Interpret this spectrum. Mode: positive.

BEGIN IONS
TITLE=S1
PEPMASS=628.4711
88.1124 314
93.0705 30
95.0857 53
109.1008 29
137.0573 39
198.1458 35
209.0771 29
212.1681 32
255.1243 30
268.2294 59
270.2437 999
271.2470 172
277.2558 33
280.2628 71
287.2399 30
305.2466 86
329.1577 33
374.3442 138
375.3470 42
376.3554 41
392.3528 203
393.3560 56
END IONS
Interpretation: By mass alone: 95.0857 C7H11+, 88.1124 C5H14N+. Retention 9.6 min.

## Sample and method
Acquired on: maXis
Study design: Crude synthetic mixtures of N-acyl amides, made with fatty acids of different chain lengths and unsaturation, were analysed by LC-MS/MS. The spectra serve as reference standards for reverse metabolomics searches of public datasets. There is no biological comparison.
Method: LC-MS/MS positive mode, maXis Q-ToF
Material: synthetic N-acyl amide mixture from C20:2 fatty acid
Run type: standard
Project: Synthetic mixtures of acyl amides
Keywords: acyl amides, lipid
